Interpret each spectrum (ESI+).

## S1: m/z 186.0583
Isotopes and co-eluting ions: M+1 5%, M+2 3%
strong (>30%): 186.0583 [C8H12NO2S+ precursor]
medium (5-30%): 106.0653 [C7H8N+]
weak (<5%): 168.0481 [C8H10NOS+] 93.0576 [C6H7N+•]
-> Ion formula probably C8H12NO2S+. This spectrum alone may not be enough to confirm it. Confidence 0.79. Retention time: 3.3 min. Collision energy 30.

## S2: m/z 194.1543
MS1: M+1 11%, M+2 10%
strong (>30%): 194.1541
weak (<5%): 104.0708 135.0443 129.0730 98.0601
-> Composition C12H20NO+; not identified further. May be an in-source fragment. Retention time: 3.0 min. Collision energy 30.

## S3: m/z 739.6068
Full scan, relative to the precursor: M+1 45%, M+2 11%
strong (>30%): 381.2977 [C21H42NaO4+]
weak (<5%): 399.2954
-> Tentatively the lipid MG 18:0 (C21H42O4, [2M+Na]+). This ion alone may not settle the call. Confidence 0.67. Retention time: 3.3 min. Collision energy 30.

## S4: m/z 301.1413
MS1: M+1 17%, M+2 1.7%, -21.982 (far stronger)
strong (>30%): 301.1428 [C16H22NaO4+ precursor]
medium (5-30%): 83.0857 [C6H11+]
weak (<5%): 97.1012 [C7H13+] 71.0857 [C5H11+] 106.0651 107.0684
-> Tentatively Dibutyl phthalate, CCCCOC(=O)c1ccccc1C(=O)OCCCC or a related isomer (C16H22O4, [M+Na]+). Likely class: Benzene and substituted derivatives. This ion alone may not settle the call. Confidence 0.57. Retention time: 3.2 min. Collision energy 30.

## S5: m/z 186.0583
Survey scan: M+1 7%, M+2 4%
strong (>30%): 186.0583 [C8H12NO2S+ precursor]
medium (5-30%): 106.0653 [C7H8N+]
weak (<5%): 168.0479 [C8H10NOS+] 93.0574 [C6H7N+•]
-> Ion formula probably C8H12NO2S+. This spectrum alone may not be enough to confirm it. Confidence 0.80. Retention time: 3.3 min. Collision energy 30.

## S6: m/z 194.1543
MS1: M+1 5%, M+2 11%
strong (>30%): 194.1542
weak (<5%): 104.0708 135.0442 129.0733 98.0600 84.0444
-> Composition C12H20NO+; not identified further. May be an in-source fragment. Retention time: 3.1 min. Collision energy 30.

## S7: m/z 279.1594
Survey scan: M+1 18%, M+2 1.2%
strong (>30%): 149.0236 [C8H5O3+]
-> Tentatively Dibutyl phthalate, CCCCOC(=O)c1ccccc1C(=O)OCCCC or a related isomer (C16H22O4, [M+H]+). Likely class: Benzene and substituted derivatives. Confidence 0.61. Retention time: 3.3 min. Collision energy 30.
Possible structures for C16H22O4 [M+H]+ (probability): 0.47 Dibutyl phthalate, CCCCOC(=O)c1ccccc1C(=O)OCCCC; 0.07 Diisobutyl phthalate, CC(C)COC(=O)c1ccccc1C(=O)OCC(C)C; 0.06 Octyl hydrogen phthalate, CCCCCCCCOC(=O)c1ccccc1C(=O)O; 0.04 MEHP, CCCCC(CC)COC(=O)c1ccccc1C(=O)O; 0.36 none of these

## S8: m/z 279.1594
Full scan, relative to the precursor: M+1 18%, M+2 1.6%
strong (>30%): 149.0235 [C8H5O3+]
-> Tentatively Dibutyl phthalate, CCCCOC(=O)c1ccccc1C(=O)OCCCC or a related isomer (C16H22O4, [M+H]+). Likely class: Benzene and substituted derivatives. Confidence 0.61. Retention time: 3.2 min. Collision energy 30.
Possible structures for C16H22O4 [M+H]+ (probability): 0.47 Dibutyl phthalate, CCCCOC(=O)c1ccccc1C(=O)OCCCC; 0.07 Diisobutyl phthalate, CC(C)COC(=O)c1ccccc1C(=O)OCC(C)C; 0.06 Octyl hydrogen phthalate, CCCCCCCCOC(=O)c1ccccc1C(=O)O; 0.04 MEHP, CCCCC(CC)COC(=O)c1ccccc1C(=O)O; 0.36 none of these

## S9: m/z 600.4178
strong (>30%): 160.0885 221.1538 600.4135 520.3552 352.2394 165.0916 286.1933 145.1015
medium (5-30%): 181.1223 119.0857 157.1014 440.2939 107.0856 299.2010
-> Small ions: 165.0916 C10H13O2+, 157.1014 C12H13+, 145.1015 C11H13+, 119.0857 C9H11+, 107.0856 C8H11+. Retention time: 3.2 min. Collision energy 30.

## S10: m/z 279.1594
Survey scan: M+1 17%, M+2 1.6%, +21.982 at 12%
strong (>30%): 149.0235 [C8H5O3+]
weak (<5%): 205.0864
-> Tentatively Dibutyl phthalate, CCCCOC(=O)c1ccccc1C(=O)OCCCC or a related isomer (C16H22O4, [M+H]+). Likely class: Benzene and substituted derivatives. Confidence 0.68. Retention time: 3.0 min. Collision energy 30.
Possible structures for C16H22O4 [M+H]+ (probability): 0.48 Dibutyl phthalate, CCCCOC(=O)c1ccccc1C(=O)OCCCC; 0.07 Diisobutyl phthalate, CC(C)COC(=O)c1ccccc1C(=O)OCC(C)C; 0.05 Octyl hydrogen phthalate, CCCCCCCCOC(=O)c1ccccc1C(=O)O; 0.04 MEHP, CCCCC(CC)COC(=O)c1ccccc1C(=O)O; 0.36 none of these

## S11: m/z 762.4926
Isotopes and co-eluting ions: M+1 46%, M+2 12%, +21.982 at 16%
strong (>30%): 277.1800 [C17H25O3+] 589.4466 [C36H61O6+] 621.4726 [C37H65O7+] 137.0598 [C8H9O2+]
medium (5-30%): 249.1851 [C16H25O2+] 231.1745 [C16H23O+] 295.1905 [C17H27O4+] 111.0442 [C6H7O2+] 320.2222 [C19H30NO3+] 203.1797 [C15H23+] 730.4654 [C38H69NO10P+] 95.0856 [C7H11+] 81.0700 [C6H9+]
weak (<5%): 313.2738 [C19H37O3+]
-> Tentatively CCCCCCCCCCCCCC(=O)OCC(COP(=O)(O)OCCN)OC(=O)CCCC=CCC1C(O)CC(O)C1C=CC(O)CCCCC or a related isomer (C39H72NO11P, [M+H]+). Likely class: Glycerophospholipids. This ion alone may not settle the call. Confidence 0.50. Retention time: 3.2 min. Collision energy 30.

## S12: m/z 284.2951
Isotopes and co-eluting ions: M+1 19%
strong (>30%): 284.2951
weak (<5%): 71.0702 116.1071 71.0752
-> Ion formula probably C18H38NO+. Retention time: 3.2 min. Collision energy 30.

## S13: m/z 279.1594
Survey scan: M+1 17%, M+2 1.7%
strong (>30%): 149.0235 [C8H5O3+]
weak (<5%): 205.0859
-> Tentatively Dibutyl phthalate, CCCCOC(=O)c1ccccc1C(=O)OCCCC or a related isomer (C16H22O4, [M+H]+). Likely class: Benzene and substituted derivatives. Confidence 0.64. Retention time: 3.2 min. Collision energy 30.
Possible structures for C16H22O4 [M+H]+ (probability): 0.48 Dibutyl phthalate, CCCCOC(=O)c1ccccc1C(=O)OCCCC; 0.07 Diisobutyl phthalate, CC(C)COC(=O)c1ccccc1C(=O)OCC(C)C; 0.05 Octyl hydrogen phthalate, CCCCCCCCOC(=O)c1ccccc1C(=O)O; 0.04 MEHP, CCCCC(CC)COC(=O)c1ccccc1C(=O)O; 0.36 none of these

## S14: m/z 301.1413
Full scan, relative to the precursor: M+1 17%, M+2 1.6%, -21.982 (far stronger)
strong (>30%): 301.1431 [C16H22NaO4+ precursor]
medium (5-30%): 83.0858 [C6H11+]
weak (<5%): 121.1017 93.0699 [C7H9+] 106.0650 97.1017 [C7H13+] 71.0858 [C5H11+] 107.0694
-> Tentatively Dibutyl phthalate, CCCCOC(=O)c1ccccc1C(=O)OCCCC or a related isomer (C16H22O4, [M+Na]+). Likely class: Benzene and substituted derivatives. This ion alone may not settle the call. Confidence 0.59. Retention time: 3.1 min. Collision energy 30.

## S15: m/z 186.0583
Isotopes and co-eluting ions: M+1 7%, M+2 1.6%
strong (>30%): 186.0583 [C8H12NO2S+ precursor]
medium (5-30%): 106.0653 [C7H8N+]
weak (<5%): 168.0479 [C8H10NOS+] 93.0575 [C6H7N+•]
-> Ion formula probably C8H12NO2S+. This spectrum alone may not be enough to confirm it. Confidence 0.79. Retention time: 3.2 min. Collision energy 30.

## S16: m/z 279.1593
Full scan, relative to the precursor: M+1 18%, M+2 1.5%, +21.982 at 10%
strong (>30%): 149.0235 [C8H5O3+]
weak (<5%): 205.0863
-> Tentatively Dibutyl phthalate, CCCCOC(=O)c1ccccc1C(=O)OCCCC or a related isomer (C16H22O4, [M+H]+). Likely class: Benzene and substituted derivatives. Confidence 0.61. Retention time: 3.3 min. Collision energy 30.
Possible structures for C16H22O4 [M+H]+ (probability): 0.48 Dibutyl phthalate, CCCCOC(=O)c1ccccc1C(=O)OCCCC; 0.08 Diisobutyl phthalate, CC(C)COC(=O)c1ccccc1C(=O)OCC(C)C; 0.06 Octyl hydrogen phthalate, CCCCCCCCOC(=O)c1ccccc1C(=O)O; 0.04 MEHP, CCCCC(CC)COC(=O)c1ccccc1C(=O)O; 0.34 none of these

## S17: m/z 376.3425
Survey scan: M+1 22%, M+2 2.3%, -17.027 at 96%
strong (>30%): 341.3048 [C21H41O3+] 267.2686 [C18H35O+]
medium (5-30%): 71.0857 [C5H11+] 95.0855 [C7H11+] 109.1010 [C8H13+] 85.1012 [C6H13+] 97.1013 [C7H13+] 81.0699 [C6H9+] 123.1166 [C9H15+] 304.2073 83.0856 [C6H11+] 111.1165 [C8H15+]
weak (<5%): 285.2804 167.1102
-> Probably MG 18:0, C21H42O4, as [M+NH4]+. Confidence 0.71. Retention time: 3.3 min. Collision energy 30.

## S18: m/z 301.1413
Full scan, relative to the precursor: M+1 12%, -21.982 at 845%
strong (>30%): 301.1426 [C16H22NaO4+ precursor]
weak (<5%): 83.0855 [C6H11+] 218.2586 106.0655
-> Tentatively Dibutyl phthalate, CCCCOC(=O)c1ccccc1C(=O)OCCCC or a related isomer (C16H22O4, [M+Na]+). Likely class: Benzene and substituted derivatives. This ion alone may not settle the call. Confidence 0.63. Retention time: 3.0 min. Collision energy 30.

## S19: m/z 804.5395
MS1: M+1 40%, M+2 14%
strong (>30%): 184.0735 [C5H15NO4P+]
medium (5-30%): 804.5394 [C42H79NO11P+ precursor] 86.0965 [C5H12N+] 125.0000 [C2H6O4P+]
-> Tentatively CCCCCCCCCCCCCC(=O)OCC(COP(=O)([O-])OCC[N+](C)(C)C)OC(=O)CCCC=CCC1C(O)CC(O)C1C=CC(O)CCCCC or a related isomer (C42H78NO11P, [M+H]+). Likely class: Glycerophospholipids. This ion alone may not settle the call. Confidence 0.52. Retention time: 3.2 min. Collision energy 30.

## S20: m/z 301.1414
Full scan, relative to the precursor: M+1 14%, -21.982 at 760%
strong (>30%): 301.1425 [C16H22NaO4+ precursor]
weak (<5%): 83.0854 [C6H11+] 219.1230 106.0654
-> Tentatively Dibutyl phthalate, CCCCOC(=O)c1ccccc1C(=O)OCCCC or a related isomer (C16H22O4, [M+Na]+). Likely class: Benzene and substituted derivatives. This ion alone may not settle the call. Confidence 0.59. Retention time: 3.1 min. Collision energy 30.

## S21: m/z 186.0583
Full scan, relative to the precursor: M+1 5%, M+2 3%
strong (>30%): 186.0584 [C8H12NO2S+ precursor]
medium (5-30%): 106.0653 [C7H8N+]
weak (<5%): 168.0478 [C8H10NOS+] 93.0574 [C6H7N+•]
-> Ion formula probably C8H12NO2S+. This spectrum alone may not be enough to confirm it. Confidence 0.81. Retention time: 3.1 min. Collision energy 30.

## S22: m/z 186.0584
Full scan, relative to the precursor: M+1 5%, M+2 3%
strong (>30%): 186.0583 [C8H12NO2S+ precursor]
medium (5-30%): 106.0653 [C7H8N+]
weak (<5%): 168.0477 [C8H10NOS+] 93.0574 [C6H7N+•]
-> Ion formula probably C8H12NO2S+. This spectrum alone may not be enough to confirm it. Confidence 0.84. Retention time: 3.0 min. Collision energy 30.

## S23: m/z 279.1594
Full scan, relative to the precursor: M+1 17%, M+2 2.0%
strong (>30%): 149.0235 [C8H5O3+]
weak (<5%): 205.0858
-> Tentatively Dibutyl phthalate, CCCCOC(=O)c1ccccc1C(=O)OCCCC or a related isomer (C16H22O4, [M+H]+). Likely class: Benzene and substituted derivatives. Confidence 0.64. Retention time: 3.1 min. Collision energy 30.
Possible structures for C16H22O4 [M+H]+ (probability): 0.48 Dibutyl phthalate, CCCCOC(=O)c1ccccc1C(=O)OCCCC; 0.07 Diisobutyl phthalate, CC(C)COC(=O)c1ccccc1C(=O)OCC(C)C; 0.05 Octyl hydrogen phthalate, CCCCCCCCOC(=O)c1ccccc1C(=O)O; 0.04 MEHP, CCCCC(CC)COC(=O)c1ccccc1C(=O)O; 0.36 none of these

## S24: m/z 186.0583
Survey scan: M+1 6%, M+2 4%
strong (>30%): 186.0583 [C8H12NO2S+ precursor]
medium (5-30%): 106.0653 [C7H8N+]
weak (<5%): 168.0476 [C8H10NOS+] 93.0573 [C6H7N+•]
-> Ion formula probably C8H12NO2S+. This spectrum alone may not be enough to confirm it. Confidence 0.80. Retention time: 3.2 min. Collision energy 30.

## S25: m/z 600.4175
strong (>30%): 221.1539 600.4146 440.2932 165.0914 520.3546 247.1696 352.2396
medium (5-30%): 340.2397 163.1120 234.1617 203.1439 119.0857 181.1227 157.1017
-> Small ions: 165.0914 C10H13O2+, 163.1120 C11H15O+, 157.1017 C12H13+, 119.0857 C9H11+. Retention time: 3.1 min. Collision energy 30.

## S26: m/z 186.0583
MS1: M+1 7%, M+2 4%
strong (>30%): 186.0583 [C8H12NO2S+ precursor]
medium (5-30%): 106.0653 [C7H8N+]
weak (<5%): 168.0479 [C8H10NOS+] 93.0574 [C6H7N+•]
-> Ion formula probably C8H12NO2S+. This spectrum alone may not be enough to confirm it. Confidence 0.84. Retention time: 3.1 min. Collision energy 30.

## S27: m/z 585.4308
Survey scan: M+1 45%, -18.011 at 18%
strong (>30%): 119.0857 [C9H11+] 585.4310 [C40H57O3+ precursor] 145.1014 [C11H13+] 133.1013 [C10H13+] 175.1483 [C13H19+] 121.1013 159.1170 [C12H15+] 135.1169 [C10H15+] 93.0700 [C7H9+] 107.0856 [C8H11+] 95.0857 [C7H11+] 105.0700 [C8H9+] 157.1013 [C12H13+] 173.1328 [C13H17+]
-> C40H57O3+; most likely C40H56O3 as [M+H]+. No structure assigned. Likely class: Prenol lipids. Confidence 0.79. Retention time: 3.3 min. Collision energy 30.
Possible structures for C40H56O3 [M+H]+ (probability): 0.24 Antheraxanthin, CC(C=CC=C(C)C=CC1=C(C)CC(O)CC1(C)C)=CC=CC=C(C)C=CC=C(C)C=CC12OC1(C)CC(O)CC2(C)C; 0.21 capsanthin, CC(C=CC=C(C)C=CC(=O)C1(C)CC(O)CC1(C)C)=CC=CC=C(C)C=CC=C(C)C=CC1=C(C)CC(O)CC1(C)C; 0.04 CC(=O)CCCC(C)(C)C(=O)C=CC(C)=CC=CC(C)=CC=CC=C(C)C=CC=C(C)C=CC12OC1(C)CCCC2(C)C; 0.51 none of these

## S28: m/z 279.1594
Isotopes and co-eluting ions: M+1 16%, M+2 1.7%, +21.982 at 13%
strong (>30%): 149.0235 [C8H5O3+]
weak (<5%): 205.0859
-> Tentatively Dibutyl phthalate, CCCCOC(=O)c1ccccc1C(=O)OCCCC or a related isomer (C16H22O4, [M+H]+). Likely class: Benzene and substituted derivatives. Confidence 0.64. Retention time: 3.1 min. Collision energy 30.
Possible structures for C16H22O4 [M+H]+ (probability): 0.48 Dibutyl phthalate, CCCCOC(=O)c1ccccc1C(=O)OCCCC; 0.07 Diisobutyl phthalate, CC(C)COC(=O)c1ccccc1C(=O)OCC(C)C; 0.05 Octyl hydrogen phthalate, CCCCCCCCOC(=O)c1ccccc1C(=O)O; 0.04 MEHP, CCCCC(CC)COC(=O)c1ccccc1C(=O)O; 0.36 none of these

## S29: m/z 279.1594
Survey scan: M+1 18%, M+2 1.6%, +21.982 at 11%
strong (>30%): 149.0235 [C8H5O3+]
-> Tentatively Dibutyl phthalate, CCCCOC(=O)c1ccccc1C(=O)OCCCC or a related isomer (C16H22O4, [M+H]+). Likely class: Benzene and substituted derivatives. Confidence 0.63. Retention time: 3.1 min. Collision energy 30.
Possible structures for C16H22O4 [M+H]+ (probability): 0.48 Dibutyl phthalate, CCCCOC(=O)c1ccccc1C(=O)OCCCC; 0.08 Diisobutyl phthalate, CC(C)COC(=O)c1ccccc1C(=O)OCC(C)C; 0.06 Octyl hydrogen phthalate, CCCCCCCCOC(=O)c1ccccc1C(=O)O; 0.04 MEHP, CCCCC(CC)COC(=O)c1ccccc1C(=O)O; 0.34 none of these

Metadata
Organism: Arabidopsis thaliana
Instrument: Thermo Q Exactive HF hybrid Orbitrap
Run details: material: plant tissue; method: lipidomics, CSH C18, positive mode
Title: Arabidopsis Nit1 knockout metabolomics
